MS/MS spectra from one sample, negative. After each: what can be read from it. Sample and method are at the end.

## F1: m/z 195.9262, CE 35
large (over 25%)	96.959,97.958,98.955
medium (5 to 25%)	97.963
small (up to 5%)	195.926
Reads as inorganic or metal-containing ion. Confidence 0.80. Eluted at 884 s.

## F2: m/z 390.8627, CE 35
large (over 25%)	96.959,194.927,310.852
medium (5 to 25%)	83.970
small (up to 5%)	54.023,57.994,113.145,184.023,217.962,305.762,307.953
Likely copper adduct ion: CuC5HN4O11Cl-. Confidence 0.55. Eluted at 885 s.

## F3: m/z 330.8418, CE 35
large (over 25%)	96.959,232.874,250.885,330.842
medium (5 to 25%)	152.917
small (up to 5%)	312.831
Reads as inorganic or metal-containing ion. Confidence 0.80. Eluted at 886 s.

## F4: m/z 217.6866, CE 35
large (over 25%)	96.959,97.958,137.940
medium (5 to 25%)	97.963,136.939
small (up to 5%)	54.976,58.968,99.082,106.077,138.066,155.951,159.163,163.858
Reads as inorganic or metal-containing ion. Confidence 0.80. Eluted at 888 s.

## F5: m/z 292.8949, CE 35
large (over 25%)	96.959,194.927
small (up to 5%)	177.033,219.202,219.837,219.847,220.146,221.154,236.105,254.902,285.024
Reads as inorganic or metal-containing ion. Confidence 0.80. Eluted at 888 s.

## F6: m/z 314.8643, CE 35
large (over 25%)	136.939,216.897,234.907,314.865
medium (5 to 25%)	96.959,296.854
Reads as inorganic or metal-containing ion. Confidence 0.80. Eluted at 890 s.

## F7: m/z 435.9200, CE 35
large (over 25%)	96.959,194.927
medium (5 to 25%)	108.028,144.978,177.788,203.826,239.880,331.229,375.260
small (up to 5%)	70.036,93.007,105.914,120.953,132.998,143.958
Reads as inorganic or metal-containing ion. Confidence 0.65. Eluted at 891 s.

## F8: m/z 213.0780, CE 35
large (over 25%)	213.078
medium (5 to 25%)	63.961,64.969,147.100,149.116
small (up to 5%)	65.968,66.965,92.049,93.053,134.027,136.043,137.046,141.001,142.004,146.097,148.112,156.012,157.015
Fragments with one fitting formula: 148.112 C10H14N-, 92.049 C6H6N-. Eluted at 891 s.

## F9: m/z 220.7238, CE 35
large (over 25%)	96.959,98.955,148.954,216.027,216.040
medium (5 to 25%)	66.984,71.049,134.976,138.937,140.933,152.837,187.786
Reads as inorganic or metal-containing ion. Confidence 0.65. Eluted at 893 s.

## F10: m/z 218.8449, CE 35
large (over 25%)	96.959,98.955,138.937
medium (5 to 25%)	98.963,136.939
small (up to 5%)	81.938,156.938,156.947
Reads as inorganic or metal-containing ion. Confidence 0.80. Eluted at 894 s.

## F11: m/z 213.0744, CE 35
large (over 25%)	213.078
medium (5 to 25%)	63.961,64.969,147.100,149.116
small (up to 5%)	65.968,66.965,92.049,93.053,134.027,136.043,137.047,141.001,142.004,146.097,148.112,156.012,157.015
Fragments with one fitting formula: 92.049 C6H6N-. The spectrum may be mixed. Eluted at 907 s.

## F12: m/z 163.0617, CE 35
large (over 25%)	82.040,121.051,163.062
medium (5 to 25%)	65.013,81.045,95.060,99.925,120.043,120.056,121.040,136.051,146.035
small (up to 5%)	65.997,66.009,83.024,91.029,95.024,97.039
Likely formula C7H8N4O ([M-H]-, ion C7H7N4O-). This scan alone may not settle the call. Confidence 0.92. Eluted at 907 s.
Fragment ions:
  163.062 precursor
  146.035 C7H4N3O-
  136.051 C6H6N3O-
  121.051 C5H5N4-
  121.040 C6H5N2O-
  120.056 C6H6N3-
  97.039 C4H5N2O-
  95.060 C5H7N2-
  91.029 C5H3N2-
  83.024 C3H3N2O-
  82.040 C3H4N3-
  81.045 C4H5N2-
  65.997 C3NO-
  65.013 C3HN2-
Chance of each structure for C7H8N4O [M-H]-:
  2,5-dimethyl-1H-[1,2,4]triazolo[1,5-a]pyrimidin-7-one, Cc1cc(=O)n2[nH]c(C)nc2n1 0.19
  2-amino-5-methyl-6H-pyrazolo[1,5-a]pyrimidin-7-one, CC1=Nc2cc(N)nn2C(=O)C1 0.03
  none of these 0.78

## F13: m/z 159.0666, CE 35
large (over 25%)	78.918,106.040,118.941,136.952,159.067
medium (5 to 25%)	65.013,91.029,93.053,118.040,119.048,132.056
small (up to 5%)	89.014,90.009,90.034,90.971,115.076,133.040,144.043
Precursor loses HCN to 132.056. Fragments with one fitting formula: 132.056 C7H6N3-, 118.040 C6H4N3-, 106.040 C5H4N3-, 91.029 C5H3N2-. Eluted at 908 s.

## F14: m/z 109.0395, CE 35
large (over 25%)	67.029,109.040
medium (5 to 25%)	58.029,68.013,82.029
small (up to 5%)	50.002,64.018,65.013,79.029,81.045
Precursor loses HCN to 82.029, C2H2O to 67.029. Fragments with one fitting formula: 82.029 C4H4NO-, 68.013 C3H2NO-, 67.029 C3H3N2-. Eluted at 912 s.

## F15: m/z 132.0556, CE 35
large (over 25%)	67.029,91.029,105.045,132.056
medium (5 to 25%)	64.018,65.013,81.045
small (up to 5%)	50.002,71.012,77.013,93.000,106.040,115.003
Precursor loses HCN to 105.045. Fragments with one fitting formula: 105.045 C6H5N2-, 91.029 C5H3N2-, 64.018 C4H2N-. Eluted at 912 s.

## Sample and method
Mass spectrometer: Q Exactive
Study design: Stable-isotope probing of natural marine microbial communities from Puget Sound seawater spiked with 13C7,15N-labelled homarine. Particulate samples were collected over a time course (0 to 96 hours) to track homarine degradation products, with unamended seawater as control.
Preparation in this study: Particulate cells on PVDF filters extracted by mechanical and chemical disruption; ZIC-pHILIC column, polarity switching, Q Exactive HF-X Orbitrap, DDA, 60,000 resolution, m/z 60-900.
Latitude and longitude as deposited: 48.15 N, 123.01 W
Material: marine particulate matter on filter
Time: 24 hours
Treatment: 13C7,15N-labelled homarine
Setting: Puget Sound seawater, 8 m depth, summer
Dose: 90 nM
Method: HILIC negative mode DDA
Data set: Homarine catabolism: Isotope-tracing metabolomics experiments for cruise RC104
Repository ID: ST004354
